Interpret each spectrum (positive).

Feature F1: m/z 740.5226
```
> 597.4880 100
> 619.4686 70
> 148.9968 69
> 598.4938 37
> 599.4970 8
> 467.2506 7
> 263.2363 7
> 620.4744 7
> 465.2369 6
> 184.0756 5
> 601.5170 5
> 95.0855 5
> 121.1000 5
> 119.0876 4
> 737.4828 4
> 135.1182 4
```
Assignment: Tentative composition C41H75NO8P+. Estimated probability 0.88. Observed at 10.4 min.
Annotated peaks: 619.4686 C34H68O7P+; 601.5170 C39H69O4+; 597.4880 C39H65O4+; 263.2363 C18H31O+; 184.0756 C12H10NO+; 121.1000 C9H13+; 95.0855 C7H11+

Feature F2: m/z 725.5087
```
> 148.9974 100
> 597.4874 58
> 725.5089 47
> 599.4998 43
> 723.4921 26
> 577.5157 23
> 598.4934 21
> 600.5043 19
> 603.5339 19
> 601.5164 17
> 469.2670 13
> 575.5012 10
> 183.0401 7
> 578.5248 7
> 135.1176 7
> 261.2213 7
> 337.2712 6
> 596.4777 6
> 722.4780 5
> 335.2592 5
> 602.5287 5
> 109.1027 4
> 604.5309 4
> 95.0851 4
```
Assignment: C39H75NaO8P+; most likely C39H75O8P as [M+Na]+. No structure assigned. Class: Glycerophospholipids. Estimated probability 0.95. Observed at 10.2 min.
Annotated peaks: 725.5089 precursor; 601.5164 C37H70NaO4+; 599.4998 C37H68NaO4+; 577.5157 C35H70NaO4+; 469.2670 C23H43NaO6P+; 337.2712 C19H38NaO3+; 261.2213 C18H29O+; 148.9974 C2H7NaO4P+; 135.1176 C10H15+; 95.0851 C7H11+
Ranked candidates for C39H75O8P [M+Na]+: 1-palmitoyl-2-oleoyl-glycero-3-phosphoethanol, CCCCCCCCC=CCCCCCCCC(=O)OC(COC(=O)CCCCCCCCCCCCCCC)COP(=O)(O)OCC (0.30); CCCCCCCCC=CCCCCCCCC(=O)OCC(COP(=O)(O)OCC)OC(=O)CCCCCCCCCCCCCCC (0.11); not listed (0.59)

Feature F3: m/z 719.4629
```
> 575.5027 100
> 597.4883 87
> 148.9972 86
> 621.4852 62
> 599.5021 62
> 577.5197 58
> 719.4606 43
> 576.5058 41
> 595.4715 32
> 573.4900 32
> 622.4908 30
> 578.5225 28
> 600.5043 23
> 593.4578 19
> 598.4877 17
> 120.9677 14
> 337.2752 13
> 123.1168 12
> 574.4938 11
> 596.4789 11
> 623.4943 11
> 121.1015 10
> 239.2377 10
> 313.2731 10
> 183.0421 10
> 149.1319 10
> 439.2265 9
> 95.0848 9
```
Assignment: C39H69NaO8P+; most likely C39H69O8P as [M+Na]+. No structure assigned. Estimated probability 0.78. Observed at 10.2 min.
Annotated peaks: 719.4606 precursor; 621.4852 C39H66NaO4+ (H3PO4 lost); 599.5021 C37H68NaO4+; 596.4789 C37H65NaO4+•; 577.5197 C37H69O4+; 575.5027 C37H67O4+; 313.2731 C19H37O3+; 149.1319 C11H17+; 148.9972 C2H7NaO4P+; 123.1168 C9H15+; 121.1015 C9H13+; 120.9677 C2H2O4P+; 95.0848 C7H11+

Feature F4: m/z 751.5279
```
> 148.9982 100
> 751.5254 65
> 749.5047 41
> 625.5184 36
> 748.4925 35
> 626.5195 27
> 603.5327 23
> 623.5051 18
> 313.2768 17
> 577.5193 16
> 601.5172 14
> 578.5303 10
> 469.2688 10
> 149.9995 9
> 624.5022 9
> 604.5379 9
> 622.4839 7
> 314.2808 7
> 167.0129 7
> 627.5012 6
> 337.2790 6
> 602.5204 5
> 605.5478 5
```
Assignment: C41H77NaO8P+; most likely C41H77O8P as [M+Na]+. No structure assigned. Observed at 10.6 min.

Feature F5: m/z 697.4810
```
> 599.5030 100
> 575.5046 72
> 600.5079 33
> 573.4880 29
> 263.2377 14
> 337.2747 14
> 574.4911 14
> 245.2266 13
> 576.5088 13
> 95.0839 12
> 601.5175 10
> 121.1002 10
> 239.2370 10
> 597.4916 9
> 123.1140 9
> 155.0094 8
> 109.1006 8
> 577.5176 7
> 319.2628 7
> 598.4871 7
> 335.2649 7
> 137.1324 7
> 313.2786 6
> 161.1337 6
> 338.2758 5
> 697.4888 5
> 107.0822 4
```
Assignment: Tentatively the lipid PA 36:4 (C39H69O8P, [M+H]+). Estimated probability 0.58. Observed at 9.5 min.
Annotated peaks: 601.5175 C39H69O4+ (HO4P lost); 599.5030 C39H67O4+ (H3PO4 lost); 577.5176 C37H69O4+; 575.5046 C37H67O4+; 573.4880 C37H65O4+; 319.2628 C21H35O2+; 245.2266 C18H29+; 239.2370 C16H31O+; 155.0094 C3H8O5P+; 137.1324 C10H17+; 121.1002 C9H13+; 109.1006 C8H13+

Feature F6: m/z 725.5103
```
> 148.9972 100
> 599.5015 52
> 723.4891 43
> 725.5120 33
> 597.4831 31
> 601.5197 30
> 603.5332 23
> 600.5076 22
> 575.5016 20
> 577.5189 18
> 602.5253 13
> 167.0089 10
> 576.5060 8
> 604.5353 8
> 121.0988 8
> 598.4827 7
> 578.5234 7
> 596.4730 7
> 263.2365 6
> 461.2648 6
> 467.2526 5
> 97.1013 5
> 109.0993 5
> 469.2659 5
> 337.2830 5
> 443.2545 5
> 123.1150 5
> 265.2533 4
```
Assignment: C39H75NaO8P+; most likely C39H75O8P as [M+Na]+. No structure assigned. Class: Glycerophospholipids. Estimated probability 0.96. Observed at 9.7 min.
Annotated peaks: 725.5120 precursor; 603.5332 C37H72NaO4+; 599.5015 C37H68NaO4+; 577.5189 C37H69O4+; 467.2526 C23H41NaO6P+; 443.2545 C23H40O6P+; 263.2365 C18H31O+; 148.9972 C2H7NaO4P+; 97.1013 C7H13+
Ranked candidates for C39H75O8P [M+Na]+: 1-palmitoyl-2-oleoyl-glycero-3-phosphoethanol, CCCCCCCCC=CCCCCCCCC(=O)OC(COC(=O)CCCCCCCCCCCCCCC)COP(=O)(O)OCC (0.30); CCCCCCCCC=CCCCCCCCC(=O)OCC(COP(=O)(O)OCC)OC(=O)CCCCCCCCCCCCCCC (0.11); not listed (0.59)

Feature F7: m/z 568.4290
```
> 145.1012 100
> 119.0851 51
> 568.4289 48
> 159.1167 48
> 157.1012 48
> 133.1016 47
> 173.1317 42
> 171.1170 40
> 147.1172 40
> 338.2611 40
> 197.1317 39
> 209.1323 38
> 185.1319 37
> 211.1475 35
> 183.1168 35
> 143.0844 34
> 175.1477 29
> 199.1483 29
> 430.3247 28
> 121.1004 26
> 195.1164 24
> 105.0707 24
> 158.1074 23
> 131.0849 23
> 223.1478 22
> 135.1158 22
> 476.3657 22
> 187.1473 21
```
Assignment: Small ions: 173.1317 C13H17+, 171.1170 C13H15+, 159.1167 C12H15+, 157.1012 C12H13+, 147.1172 C11H15+, 145.1012 C11H13+, 133.1016 C10H13+, 131.0849 C10H11+, 121.1004 C9H13+, 119.0851 C9H11+. Observed at 9.6 min.

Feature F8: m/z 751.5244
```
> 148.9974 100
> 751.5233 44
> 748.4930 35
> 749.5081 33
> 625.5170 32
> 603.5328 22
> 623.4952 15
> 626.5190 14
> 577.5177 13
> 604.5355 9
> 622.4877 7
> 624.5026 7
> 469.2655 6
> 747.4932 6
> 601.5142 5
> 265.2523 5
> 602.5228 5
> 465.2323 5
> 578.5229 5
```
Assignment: C41H77NaO8P+; most likely C41H77O8P as [M+Na]+. No structure assigned. Estimated probability 0.98. Observed at 10.8 min.
Annotated peaks: 751.5233 precursor; 601.5142 C37H70NaO4+; 265.2523 C18H33O+; 148.9974 C2H7NaO4P+
Ranked candidates for C41H77O8P [M+Na]+: CCCCCCCCC=CCCCCCCCC(=O)OCC(COP(=O)(O)OCC)OC(=O)CCCCCCCC=CCCCCCCCC (0.30); CCCCCCCCC=CCCCCCCCC(=O)OCC(COP(=O)(OC)OC)OC(=O)CCCCCCCC=CCCCCCCCC (0.07); not listed (0.63)

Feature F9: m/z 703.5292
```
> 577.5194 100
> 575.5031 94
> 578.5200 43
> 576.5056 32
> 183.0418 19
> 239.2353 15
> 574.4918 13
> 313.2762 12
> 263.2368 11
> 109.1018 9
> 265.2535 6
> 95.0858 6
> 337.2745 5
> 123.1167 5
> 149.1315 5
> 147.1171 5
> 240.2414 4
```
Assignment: Small ions: 123.1167 C9H15+, 95.0858 C7H11+. Observed at 9.8 min.

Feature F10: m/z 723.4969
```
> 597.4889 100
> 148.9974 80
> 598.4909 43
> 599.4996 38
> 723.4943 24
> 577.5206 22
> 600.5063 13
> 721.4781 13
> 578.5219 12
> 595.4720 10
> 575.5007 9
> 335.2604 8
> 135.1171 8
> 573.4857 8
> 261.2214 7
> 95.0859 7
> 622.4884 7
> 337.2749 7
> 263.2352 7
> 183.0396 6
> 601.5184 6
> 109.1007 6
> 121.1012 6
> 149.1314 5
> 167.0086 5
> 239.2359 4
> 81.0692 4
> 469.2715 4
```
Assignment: Composition C41H72O8P+; not identified further. This ion alone may not settle the call. Observed at 10.3 min.

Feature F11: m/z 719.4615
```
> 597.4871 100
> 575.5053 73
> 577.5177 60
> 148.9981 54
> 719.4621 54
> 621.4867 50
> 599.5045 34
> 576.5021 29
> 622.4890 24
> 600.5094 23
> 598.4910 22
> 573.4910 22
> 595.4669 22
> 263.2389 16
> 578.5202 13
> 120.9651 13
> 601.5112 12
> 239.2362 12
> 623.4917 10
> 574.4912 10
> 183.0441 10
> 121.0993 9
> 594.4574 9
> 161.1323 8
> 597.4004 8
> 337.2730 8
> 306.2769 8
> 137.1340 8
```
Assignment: Tentative composition C39H69NaO8P+. Observed at 10.3 min.

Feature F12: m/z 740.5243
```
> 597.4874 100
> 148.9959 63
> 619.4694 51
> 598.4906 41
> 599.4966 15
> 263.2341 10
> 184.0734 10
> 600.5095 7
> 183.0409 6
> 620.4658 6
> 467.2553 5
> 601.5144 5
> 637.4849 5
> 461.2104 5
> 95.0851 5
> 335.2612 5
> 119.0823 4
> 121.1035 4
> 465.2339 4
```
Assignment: Tentative composition C41H75NO8P+. Estimated probability 0.88. Observed at 10.4 min.
Annotated peaks: 619.4694 C34H68O7P+; 600.5095 C35H71NO4P+; 597.4874 C39H65O4+; 467.2553 C25H40O6P+; 184.0734 C5H15NO4P+; 183.0409 C5H12O5P+; 95.0851 C7H11+

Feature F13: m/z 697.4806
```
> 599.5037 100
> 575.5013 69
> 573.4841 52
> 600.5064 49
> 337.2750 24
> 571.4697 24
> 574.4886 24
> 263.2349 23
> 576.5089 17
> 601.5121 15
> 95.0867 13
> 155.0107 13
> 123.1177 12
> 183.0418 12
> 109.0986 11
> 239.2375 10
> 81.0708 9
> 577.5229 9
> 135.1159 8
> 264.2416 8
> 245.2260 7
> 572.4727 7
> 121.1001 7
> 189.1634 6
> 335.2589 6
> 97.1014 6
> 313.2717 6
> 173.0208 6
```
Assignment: C39H70O8P+; most likely C39H69O8P as [M+H]+. No structure assigned. Class: Glycerophospholipids. Estimated probability 0.84. Observed at 10.2 min.
Annotated peaks: 599.5037 C39H67O4+ (H3PO4 lost); 576.5089 C37H68O4+•; 575.5013 C37H67O4+; 571.4697 C37H63O4+; 335.2589 C21H35O3+; 245.2260 C18H29+; 239.2375 C16H31O+; 189.1634 C14H21+; 183.0418 C5H12O5P+; 173.0208 C3H10O6P+; 155.0107 C3H8O5P+; 135.1159 C10H15+; 121.1001 C9H13+; 97.1014 C7H13+

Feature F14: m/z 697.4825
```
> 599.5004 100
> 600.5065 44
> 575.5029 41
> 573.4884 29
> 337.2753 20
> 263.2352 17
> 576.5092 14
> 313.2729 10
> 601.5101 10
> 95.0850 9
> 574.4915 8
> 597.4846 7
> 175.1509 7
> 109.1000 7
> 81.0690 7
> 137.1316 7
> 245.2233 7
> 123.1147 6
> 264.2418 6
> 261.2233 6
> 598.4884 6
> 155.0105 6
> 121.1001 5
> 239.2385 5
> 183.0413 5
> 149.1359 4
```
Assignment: Tentatively the lipid PA 36:4 (C39H69O8P, [M+H]+). Estimated probability 0.58. Observed at 9.7 min.
Annotated peaks: 599.5004 C39H67O4+ (H3PO4 lost); 597.4846 C39H65O4+ (H5O4P lost); 575.5029 C37H67O4+; 573.4884 C37H65O4+; 313.2729 C19H37O3+; 183.0413 C5H12O5P+; 155.0105 C3H8O5P+; 137.1316 C10H17+; 121.1001 C9H13+; 95.0850 C7H11+; 81.0690 C6H9+

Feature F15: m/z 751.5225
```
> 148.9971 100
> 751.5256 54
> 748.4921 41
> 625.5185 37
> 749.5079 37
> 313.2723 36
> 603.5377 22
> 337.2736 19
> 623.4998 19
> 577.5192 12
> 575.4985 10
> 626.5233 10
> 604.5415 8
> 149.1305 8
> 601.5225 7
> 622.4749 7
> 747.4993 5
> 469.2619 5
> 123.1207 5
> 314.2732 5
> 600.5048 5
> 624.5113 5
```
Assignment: C41H77NaO8P+; most likely C41H77O8P as [M+Na]+. No structure assigned. Class: Glycerophospholipids. Estimated probability 0.95. Observed at 10.6 min.
Annotated peaks: 751.5256 precursor; 577.5192 C37H69O4+; 575.4985 C35H68NaO4+; 337.2736 C21H37O3+; 313.2723 C19H37O3+; 148.9971 C2H7NaO4P+
Ranked candidates for C41H77O8P [M+Na]+: CCCCCCCCC=CCCCCCCCC(=O)OCC(COP(=O)(O)OCC)OC(=O)CCCCCCCC=CCCCCCCCC (0.30); CCCCCCCCC=CCCCCCCCC(=O)OCC(COP(=O)(OC)OC)OC(=O)CCCCCCCC=CCCCCCCCC (0.07); not listed (0.63)

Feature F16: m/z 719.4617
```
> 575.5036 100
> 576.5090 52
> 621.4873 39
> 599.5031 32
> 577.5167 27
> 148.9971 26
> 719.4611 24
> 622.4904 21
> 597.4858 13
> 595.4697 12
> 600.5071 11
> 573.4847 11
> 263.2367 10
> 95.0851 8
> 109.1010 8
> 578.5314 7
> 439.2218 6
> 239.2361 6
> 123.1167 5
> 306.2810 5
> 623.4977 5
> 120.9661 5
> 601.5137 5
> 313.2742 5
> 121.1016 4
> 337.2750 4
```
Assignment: C39H69NaO8P+; most likely C39H69O8P as [M+Na]+. No structure assigned. Estimated probability 0.79. Observed at 10.0 min.
Annotated peaks: 719.4611 precursor; 623.4977 C39H68NaO4+ (HO4P lost); 622.4904 C39H67NaO4+•; 597.4858 C37H66NaO4+; 595.4697 C37H64NaO4+; 577.5167 C37H69O4+; 575.5036 C37H67O4+; 439.2218 C21H37NaO6P+; 313.2742 C19H37O3+; 263.2367 C18H31O+; 239.2361 C16H31O+; 148.9971 C2H7NaO4P+; 123.1167 C9H15+; 121.1016 C9H13+; 109.1010 C8H13+; 95.0851 C7H11+

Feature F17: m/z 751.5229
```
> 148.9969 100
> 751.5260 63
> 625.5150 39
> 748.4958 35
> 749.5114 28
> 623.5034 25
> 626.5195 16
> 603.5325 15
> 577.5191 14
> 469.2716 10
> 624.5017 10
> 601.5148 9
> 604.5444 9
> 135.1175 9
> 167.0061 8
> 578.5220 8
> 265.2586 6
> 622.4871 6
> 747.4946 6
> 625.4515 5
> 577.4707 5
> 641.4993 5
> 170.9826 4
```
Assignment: C41H77NaO8P+; most likely C41H77O8P as [M+Na]+. No structure assigned. Class: Glycerophospholipids. Estimated probability 0.97. Observed at 10.8 min.
Annotated peaks: 751.5260 precursor; 601.5148 C37H70NaO4+; 577.5191 C37H69O4+; 577.4707 C34H67NaO3P+; 469.2716 C25H42O6P+; 148.9969 C2H7NaO4P+; 135.1175 C10H15+
Ranked candidates for C41H77O8P [M+Na]+: CCCCCCCCC=CCCCCCCCC(=O)OCC(COP(=O)(O)OCC)OC(=O)CCCCCCCC=CCCCCCCCC (0.30); CCCCCCCCC=CCCCCCCCC(=O)OCC(COP(=O)(OC)OC)OC(=O)CCCCCCCC=CCCCCCCCC (0.07); not listed (0.63)

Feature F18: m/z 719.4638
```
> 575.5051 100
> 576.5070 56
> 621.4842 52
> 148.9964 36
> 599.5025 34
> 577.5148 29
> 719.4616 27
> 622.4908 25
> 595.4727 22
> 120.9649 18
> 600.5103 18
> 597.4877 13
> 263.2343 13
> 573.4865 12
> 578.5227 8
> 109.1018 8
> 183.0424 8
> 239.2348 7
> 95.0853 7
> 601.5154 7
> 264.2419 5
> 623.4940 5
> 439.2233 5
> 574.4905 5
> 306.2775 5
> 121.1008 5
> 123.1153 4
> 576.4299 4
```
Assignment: Tentative composition C39H69NaO8P+. Observed at 10.0 min.

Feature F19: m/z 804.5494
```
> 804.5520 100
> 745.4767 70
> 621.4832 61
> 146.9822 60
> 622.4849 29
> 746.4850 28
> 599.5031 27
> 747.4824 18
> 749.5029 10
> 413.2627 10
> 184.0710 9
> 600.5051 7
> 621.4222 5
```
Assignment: Tentatively the lipid PC 36:4 (C44H80NO8P, [M+Na]+). Estimated probability 0.59. Observed at 9.7 min.
Annotated peaks: 804.5520 precursor; 746.4850 C41H72NaO8P+•; 745.4767 C41H71NaO8P+ (C3H9N lost); 599.5031 C39H67O4+; 146.9822 C2H5NaO4P+

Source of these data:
Source given for the study: food metagenome
Acquired on: maXis
Preparation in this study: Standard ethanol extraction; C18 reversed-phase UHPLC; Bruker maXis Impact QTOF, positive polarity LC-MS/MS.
Extract: ethanol
Method: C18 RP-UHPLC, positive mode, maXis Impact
Material: LEAF purple leaf lettuce
Data set: GFOP - Food - Plate20 fruit/veg
MassIVE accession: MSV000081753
